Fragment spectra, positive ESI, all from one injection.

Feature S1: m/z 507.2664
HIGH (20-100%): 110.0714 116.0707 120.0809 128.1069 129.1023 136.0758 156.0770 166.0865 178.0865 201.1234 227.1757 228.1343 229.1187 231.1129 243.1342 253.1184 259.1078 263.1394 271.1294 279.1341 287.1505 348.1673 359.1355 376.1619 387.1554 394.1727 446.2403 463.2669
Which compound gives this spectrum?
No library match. Ranked ion formulas (unconfirmed): C21H39N4O10+ (92% of fragment height). Low-mass fragments fit 156.0770 C6H10N3O2+, 128.1069 C7H14NO+, 116.0707 C5H10NO2+, 110.0714 C5H8N3+. It comes off at 2.2 min.

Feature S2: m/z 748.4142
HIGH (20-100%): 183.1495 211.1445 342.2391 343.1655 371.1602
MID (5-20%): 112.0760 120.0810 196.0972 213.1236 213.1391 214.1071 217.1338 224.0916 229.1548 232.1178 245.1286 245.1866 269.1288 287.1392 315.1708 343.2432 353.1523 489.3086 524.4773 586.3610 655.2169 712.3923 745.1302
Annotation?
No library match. No formula scored well. Precursor loses 2 H2O to 712.3923, C6H10O5 to 586.3610. Low-mass fragments fit 112.0760 C6H10NO+. It comes off at 4.4 min.

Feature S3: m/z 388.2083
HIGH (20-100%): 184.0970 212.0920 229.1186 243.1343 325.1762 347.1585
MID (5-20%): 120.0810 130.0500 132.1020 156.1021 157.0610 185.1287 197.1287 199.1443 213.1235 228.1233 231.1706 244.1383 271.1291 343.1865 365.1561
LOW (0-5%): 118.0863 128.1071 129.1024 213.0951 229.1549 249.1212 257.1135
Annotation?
Tentative composition C17H30N3O7+. (p = 0.78). It comes off at 3.1 min.
Peak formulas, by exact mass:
m/z 343.1865 C16H27N2O6+ (CH3NO lost)
m/z 325.1762 C16H25N2O5+ (CH5NO2 lost)
m/z 271.1291 C12H19N2O5+
m/z 243.1343 C11H19N2O4+
m/z 231.1706 C11H23N2O3+
m/z 229.1186 C10H17N2O4+
m/z 228.1233 C11H18NO4+
m/z 213.1235 C10H17N2O3+
m/z 212.0920 C10H14NO4+
m/z 199.1443 C10H19N2O2+
m/z 197.1287 C10H17N2O2+
m/z 185.1287 C9H17N2O2+
m/z 184.0970 C9H14NO3+
m/z 157.0610 C6H9N2O3+
m/z 156.1021 C8H14NO2+
m/z 132.1020 C6H14NO2+
m/z 130.0500 C5H8NO3+
m/z 128.1071 C7H14NO+
m/z 118.0863 C5H12NO2+

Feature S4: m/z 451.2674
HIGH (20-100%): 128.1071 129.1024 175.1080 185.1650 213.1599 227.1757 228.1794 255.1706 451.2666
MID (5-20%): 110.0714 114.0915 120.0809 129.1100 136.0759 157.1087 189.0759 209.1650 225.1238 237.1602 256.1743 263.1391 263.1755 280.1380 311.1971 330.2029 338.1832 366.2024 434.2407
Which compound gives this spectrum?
Tentative composition C21H35N6O5+. The call may need more than this one scan. (p = 0.57). It comes off at 2.3 min.
Peak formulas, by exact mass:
m/z 451.2666 C21H35N6O5+ (precursor)
m/z 434.2407 C21H32N5O5+ (NH3 lost)
m/z 366.2024 C18H28N3O5+ (C3H7N3 lost)
m/z 338.1832 C15H24N5O4+
m/z 330.2029 C15H28N3O5+
m/z 311.1971 C16H27N2O4+
m/z 263.1755 C15H23N2O2+
m/z 263.1391 C14H19N2O3+
m/z 255.1706 C13H23N2O3+
m/z 237.1602 C13H21N2O2+
m/z 227.1757 C12H23N2O2+
m/z 225.1238 C11H17N2O3+
m/z 213.1599 C11H21N2O2+
m/z 209.1650 C12H21N2O+
m/z 189.0759 C8H13O5+
m/z 185.1650 C10H21N2O+
m/z 175.1080 C7H15N2O3+
m/z 157.1087 C6H13N4O+
m/z 128.1071 C7H14NO+
m/z 114.0915 C6H12NO+
m/z 110.0714 C5H8N3+

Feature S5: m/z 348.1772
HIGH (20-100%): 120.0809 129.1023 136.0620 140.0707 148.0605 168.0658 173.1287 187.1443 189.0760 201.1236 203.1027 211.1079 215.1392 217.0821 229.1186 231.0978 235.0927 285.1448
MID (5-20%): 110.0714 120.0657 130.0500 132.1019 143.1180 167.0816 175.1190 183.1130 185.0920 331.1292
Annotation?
Tentative composition C14H26N3O7+. (p = 0.75). It comes off at 0.7 min.
Peak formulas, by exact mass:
m/z 285.1448 C13H21N2O5+ (CH5NO2 lost)
m/z 235.0927 C8H15N2O6+
m/z 231.0978 C9H15N2O5+
m/z 229.1186 C10H17N2O4+
m/z 217.0821 C8H13N2O5+
m/z 215.1392 C10H19N2O3+
m/z 211.1079 C10H15N2O3+
m/z 203.1027 C8H15N2O4+
m/z 201.1236 C9H17N2O3+
m/z 189.0760 C8H13O5+
m/z 187.1443 C9H19N2O2+
m/z 185.0920 C8H13N2O3+
m/z 183.1130 C9H15N2O2+
m/z 173.1287 C8H17N2O2+
m/z 168.0658 C8H10NO3+
m/z 167.0816 C8H11N2O2+
m/z 148.0605 C5H10NO4+
m/z 143.1180 C7H15N2O+
m/z 140.0707 C7H10NO2+
m/z 132.1019 C6H14NO2+
m/z 130.0500 C5H8NO3+
m/z 110.0714 C5H8N3+

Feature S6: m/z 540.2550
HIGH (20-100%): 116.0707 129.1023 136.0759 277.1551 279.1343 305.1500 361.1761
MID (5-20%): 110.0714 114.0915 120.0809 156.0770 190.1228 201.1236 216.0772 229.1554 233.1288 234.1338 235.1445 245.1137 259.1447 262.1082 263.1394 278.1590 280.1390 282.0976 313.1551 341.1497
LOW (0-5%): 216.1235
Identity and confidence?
Ion C25H38N3O10+, likely [M+H]+ of C25H37N3O10; structure open. (p = 0.89). It comes off at 2.4 min.
Peak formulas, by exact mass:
m/z 361.1761 C19H25N2O5+
m/z 313.1551 C18H21N2O3+
m/z 305.1500 C16H21N2O4+
m/z 282.0976 C13H16NO6+
m/z 279.1343 C14H19N2O4+
m/z 277.1551 C15H21N2O3+
m/z 263.1394 C14H19N2O3+
m/z 262.1082 C14H16NO4+
m/z 259.1447 C15H19N2O2+
m/z 245.1137 C10H17N2O5+
m/z 235.1445 C13H19N2O2+
m/z 234.1338 C10H20NO5+
m/z 233.1288 C13H17N2O2+
m/z 229.1554 C11H21N2O3+
m/z 216.1235 C10H18NO4+
m/z 216.0772 C11H10N3O2+
m/z 201.1236 C9H17N2O3+
m/z 190.1228 C12H16NO+
m/z 156.0770 C6H10N3O2+
m/z 116.0707 C5H10NO2+
m/z 114.0915 C6H12NO+
m/z 110.0714 C5H8N3+

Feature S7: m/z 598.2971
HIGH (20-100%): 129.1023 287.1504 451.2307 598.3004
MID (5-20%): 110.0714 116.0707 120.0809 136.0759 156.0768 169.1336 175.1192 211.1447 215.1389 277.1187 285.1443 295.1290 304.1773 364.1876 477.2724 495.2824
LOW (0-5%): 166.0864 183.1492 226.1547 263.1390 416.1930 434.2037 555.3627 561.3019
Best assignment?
Ion C29H40N7O7+, likely [M+H]+ of C29H39N7O7; structure open. (p = 0.90). It comes off at 2.3 min.
Peak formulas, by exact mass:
m/z 598.3004 C29H40N7O7+ (precursor)
m/z 451.2307 C20H31N6O6+
m/z 434.2037 C20H28N5O6+
m/z 416.1930 C20H26N5O5+
m/z 304.1773 C15H22N5O2+
m/z 295.1290 C14H19N2O5+
m/z 287.1504 C15H19N4O2+
m/z 285.1443 C13H21N2O5+
m/z 263.1390 C14H19N2O3+
m/z 226.1547 C11H20N3O2+
m/z 215.1389 C10H19N2O3+
m/z 211.1447 C11H19N2O2+
m/z 183.1492 C10H19N2O+
m/z 175.1192 C6H15N4O2+
m/z 169.1336 C9H17N2O+
m/z 166.0864 C9H12NO2+
m/z 156.0768 C6H10N3O2+
m/z 116.0707 C5H10NO2+
m/z 110.0714 C5H8N3+
Candidates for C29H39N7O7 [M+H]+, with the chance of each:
N=C(N)NCCCC(NC(=O)C(N)Cc1ccccc1)C(=O)NC(CCC(=O)O)C(=O)NC(Cc1ccccc1)C(=O)O (in silico), p=0.17
other, p=0.83

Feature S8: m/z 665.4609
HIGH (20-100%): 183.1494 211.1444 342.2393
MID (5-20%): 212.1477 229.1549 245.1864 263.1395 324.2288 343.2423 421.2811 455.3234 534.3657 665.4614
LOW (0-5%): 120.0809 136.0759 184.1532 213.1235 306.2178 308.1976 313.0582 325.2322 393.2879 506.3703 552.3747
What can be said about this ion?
Ion C34H61N6O7+, likely [M+H]+ of C34H60N6O7; structure open. Class: Carboxylic acids and derivatives. (p = 0.78). It comes off at 4.4 min.
Peak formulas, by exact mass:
m/z 665.4614 C34H61N6O7+ (precursor)
m/z 534.3657 C28H48N5O5+
m/z 506.3703 C27H48N5O4+
m/z 455.3234 C23H43N4O5+
m/z 421.2811 C22H37N4O4+
m/z 342.2393 C17H32N3O4+
m/z 324.2288 C17H30N3O3+
m/z 306.2178 C17H28N3O2+
m/z 263.1395 C14H19N2O3+
m/z 245.1864 C12H25N2O3+
m/z 229.1549 C11H21N2O3+
m/z 211.1444 C11H19N2O2+
m/z 183.1494 C10H19N2O+

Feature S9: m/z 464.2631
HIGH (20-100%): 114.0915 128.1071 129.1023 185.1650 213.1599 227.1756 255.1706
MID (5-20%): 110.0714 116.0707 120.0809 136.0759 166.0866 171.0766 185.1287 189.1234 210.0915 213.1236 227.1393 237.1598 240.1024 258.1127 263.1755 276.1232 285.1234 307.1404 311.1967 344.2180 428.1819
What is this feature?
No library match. No formula scored well. Low-mass fragments fit 171.0766 C7H11N2O3+, 166.0866 C9H12NO2+, 128.1071 C7H14NO+, 116.0707 C5H10NO2+, 114.0915 C6H12NO+, 110.0714 C5H8N3+. It comes off at 2.4 min.

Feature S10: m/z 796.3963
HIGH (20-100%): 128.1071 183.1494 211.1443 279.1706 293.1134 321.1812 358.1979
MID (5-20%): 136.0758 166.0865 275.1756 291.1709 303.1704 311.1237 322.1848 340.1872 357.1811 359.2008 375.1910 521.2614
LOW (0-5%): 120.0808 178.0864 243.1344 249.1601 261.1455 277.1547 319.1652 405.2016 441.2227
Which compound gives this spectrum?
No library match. No formula scored well. Low-mass fragments fit 128.1071 C7H14NO+. It comes off at 3.3 min.

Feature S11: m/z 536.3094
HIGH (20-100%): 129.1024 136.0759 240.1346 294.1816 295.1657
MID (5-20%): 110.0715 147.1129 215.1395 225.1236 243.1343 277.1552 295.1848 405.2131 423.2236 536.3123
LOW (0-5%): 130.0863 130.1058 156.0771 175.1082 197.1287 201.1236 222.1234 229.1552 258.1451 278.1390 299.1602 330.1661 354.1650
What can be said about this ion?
Ion C26H42N5O7+, likely [M+H]+ of C26H41N5O7; structure open. This scan alone may not settle the call. (p = 0.88). It comes off at 1.8 min.
Peak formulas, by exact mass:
m/z 536.3123 C26H42N5O7+ (precursor)
m/z 423.2236 C20H31N4O6+
m/z 405.2131 C20H29N4O5+
m/z 295.1657 C15H23N2O4+
m/z 294.1816 C15H24N3O3+
m/z 277.1552 C15H21N2O3+
m/z 243.1343 C11H19N2O4+
m/z 240.1346 C11H18N3O3+
m/z 229.1552 C11H21N2O3+
m/z 225.1236 C11H17N2O3+
m/z 215.1395 C10H19N2O3+
m/z 156.0771 C6H10N3O2+
m/z 147.1129 C6H15N2O2+
m/z 110.0715 C5H8N3+

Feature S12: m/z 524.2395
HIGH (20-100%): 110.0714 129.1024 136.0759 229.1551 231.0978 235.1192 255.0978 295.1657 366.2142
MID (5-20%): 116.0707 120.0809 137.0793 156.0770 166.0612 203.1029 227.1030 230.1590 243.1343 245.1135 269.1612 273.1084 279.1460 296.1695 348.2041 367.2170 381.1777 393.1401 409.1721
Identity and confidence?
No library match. No formula scored well. Low-mass fragments fit 156.0770 C6H10N3O2+, 116.0707 C5H10NO2+, 110.0714 C5H8N3+. It comes off at 1.8 min.

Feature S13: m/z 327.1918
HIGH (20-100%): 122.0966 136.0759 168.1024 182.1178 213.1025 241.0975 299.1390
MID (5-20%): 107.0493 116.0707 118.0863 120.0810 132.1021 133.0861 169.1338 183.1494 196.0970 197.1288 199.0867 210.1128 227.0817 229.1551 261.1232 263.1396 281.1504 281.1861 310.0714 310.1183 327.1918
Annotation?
Ion C16H27N2O5+, likely [M+H]+ of C16H26N2O5; structure open. This scan alone may not settle the call. (p = 0.87). It comes off at 3.4 min.
Peak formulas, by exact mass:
m/z 327.1918 C16H27N2O5+ (precursor)
m/z 281.1861 C15H25N2O3+ (CH2O2 lost)
m/z 281.1504 C14H21N2O4+ (C2H6O lost)
m/z 263.1396 C14H19N2O3+ (C2H8O2 lost)
m/z 261.1232 C14H17N2O3+ (C2H10O2 lost)
m/z 229.1551 C11H21N2O3+ (C5H6O2 lost)
m/z 213.1025 C13H13N2O+
m/z 210.1128 C11H16NO3+
m/z 197.1288 C10H17N2O2+
m/z 196.0970 C10H14NO3+
m/z 183.1494 C10H19N2O+
m/z 182.1178 C10H16NO2+
m/z 169.1338 C9H17N2O+
m/z 168.1024 C9H14NO2+
m/z 133.0861 C6H13O3+
m/z 132.1021 C6H14NO2+
m/z 122.0966 C8H12N+
m/z 118.0863 C5H12NO2+
m/z 116.0707 C5H10NO2+
m/z 107.0493 C7H7O+

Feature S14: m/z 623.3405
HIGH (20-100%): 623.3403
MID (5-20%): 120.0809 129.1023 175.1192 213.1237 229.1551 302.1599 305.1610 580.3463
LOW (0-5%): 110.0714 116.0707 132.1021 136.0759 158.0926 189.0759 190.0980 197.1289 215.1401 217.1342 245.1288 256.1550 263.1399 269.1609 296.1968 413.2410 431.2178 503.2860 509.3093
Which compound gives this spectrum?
Tentative composition C29H47N6O9+. This scan alone may not settle the call. (p = 0.78). It comes off at 3.4 min.
Peak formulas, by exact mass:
m/z 623.3403 C29H47N6O9+ (precursor)
m/z 503.2860 C26H39N4O6+
m/z 431.2178 C23H31N2O6+
m/z 305.1610 C15H21N4O3+
m/z 302.1599 C14H24NO6+
m/z 296.1968 C15H26N3O3+
m/z 269.1609 C12H21N4O3+
m/z 263.1399 C14H19N2O3+
m/z 245.1288 C14H17N2O2+
m/z 229.1551 C11H21N2O3+
m/z 217.1342 C13H17N2O+
m/z 215.1401 C10H19N2O3+
m/z 213.1237 C10H17N2O3+
m/z 197.1289 C10H17N2O2+
m/z 190.0980 C10H12N3O+
m/z 189.0759 C8H13O5+
m/z 175.1192 C6H15N4O2+
m/z 158.0926 C6H12N3O2+
m/z 132.1021 C6H14NO2+
m/z 116.0707 C5H10NO2+
m/z 110.0714 C5H8N3+

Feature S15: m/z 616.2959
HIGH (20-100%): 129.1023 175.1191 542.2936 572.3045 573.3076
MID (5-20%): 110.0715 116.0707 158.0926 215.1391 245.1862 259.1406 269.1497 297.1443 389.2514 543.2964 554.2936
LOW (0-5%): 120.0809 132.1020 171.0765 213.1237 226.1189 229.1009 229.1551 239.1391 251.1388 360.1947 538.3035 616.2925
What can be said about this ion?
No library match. No formula scored well. Low-mass fragments fit 158.0926 C6H12N3O2+, 116.0707 C5H10NO2+, 110.0715 C5H8N3+. It comes off at 2.1 min.

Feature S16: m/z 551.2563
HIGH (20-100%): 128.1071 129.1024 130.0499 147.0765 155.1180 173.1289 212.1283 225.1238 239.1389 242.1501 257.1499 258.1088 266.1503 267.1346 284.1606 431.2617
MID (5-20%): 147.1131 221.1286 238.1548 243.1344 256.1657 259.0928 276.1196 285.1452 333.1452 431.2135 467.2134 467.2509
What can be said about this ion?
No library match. Ranked ion formulas (unconfirmed): C22H39N4O12+ (100% of fragment height). Low-mass fragments fit 173.1289 C8H17N2O2+, 155.1180 C8H15N2O+, 147.1131 C6H15N2O2+, 147.0765 C5H11N2O3+, 130.0499 C5H8NO3+, 128.1071 C7H14NO+. It comes off at 0.9 min.

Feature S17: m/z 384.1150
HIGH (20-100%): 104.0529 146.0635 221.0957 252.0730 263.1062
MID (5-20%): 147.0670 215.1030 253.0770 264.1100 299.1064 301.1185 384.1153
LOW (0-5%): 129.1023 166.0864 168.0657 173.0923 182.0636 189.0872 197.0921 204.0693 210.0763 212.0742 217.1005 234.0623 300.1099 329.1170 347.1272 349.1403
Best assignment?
Composition C14H18N5O8+; not identified further. This scan alone may not settle the call. Much of the strong signal is not assigned to this ion. It comes off at 0.7 min.

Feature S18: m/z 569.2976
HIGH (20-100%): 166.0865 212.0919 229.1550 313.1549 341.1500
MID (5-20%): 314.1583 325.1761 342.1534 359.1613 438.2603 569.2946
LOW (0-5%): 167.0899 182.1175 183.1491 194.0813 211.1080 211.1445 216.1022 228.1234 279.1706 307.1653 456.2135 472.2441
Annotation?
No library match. Ranked ion formulas (unconfirmed): C30H41N4O7+ (100% of fragment height). It comes off at 4.6 min.

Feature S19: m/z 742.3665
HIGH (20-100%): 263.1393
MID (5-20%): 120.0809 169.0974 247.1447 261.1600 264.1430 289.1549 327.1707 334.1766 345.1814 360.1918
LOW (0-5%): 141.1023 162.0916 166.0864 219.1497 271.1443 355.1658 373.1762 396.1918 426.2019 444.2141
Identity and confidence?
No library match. Ranked ion formulas (unconfirmed): C37H52N5O11+ (100% of fragment height). Low-mass fragments fit 169.0974 C8H13N2O2+. It comes off at 4.0 min.

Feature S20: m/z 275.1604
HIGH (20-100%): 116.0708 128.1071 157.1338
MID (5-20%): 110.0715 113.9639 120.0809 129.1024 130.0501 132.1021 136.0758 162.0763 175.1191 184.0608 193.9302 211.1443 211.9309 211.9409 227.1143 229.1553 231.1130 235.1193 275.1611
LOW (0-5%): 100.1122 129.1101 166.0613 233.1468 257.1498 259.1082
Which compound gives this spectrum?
Tentative composition C12H23N2O5+. Class: Carboxylic acids and derivatives. (p = 0.81). It comes off at 1.4 min.
Peak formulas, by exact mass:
m/z 275.1611 C12H23N2O5+ (precursor)
m/z 257.1498 C12H21N2O4+ (H2O lost)
m/z 229.1553 C11H21N2O3+ (CH2O2 lost)
m/z 211.1443 C11H19N2O2+ (CH2O2 + H2O lost)
m/z 162.0763 C6H12NO4+
m/z 157.1338 C8H17N2O+
m/z 132.1021 C6H14NO2+
m/z 130.0501 C5H8NO3+
m/z 128.1071 C7H14NO+
m/z 116.0708 C5H10NO2+
m/z 100.1122 C6H14N+

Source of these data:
Instrument: Q Exactive
Preparation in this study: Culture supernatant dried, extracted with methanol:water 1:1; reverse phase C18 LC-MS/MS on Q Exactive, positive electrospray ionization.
Run details: method: C18 reverse phase, positive mode, Q Exactive; run type: medium control; extract: methanol-water (1:1)
Dataset: Populus trees 153 microbial isolates
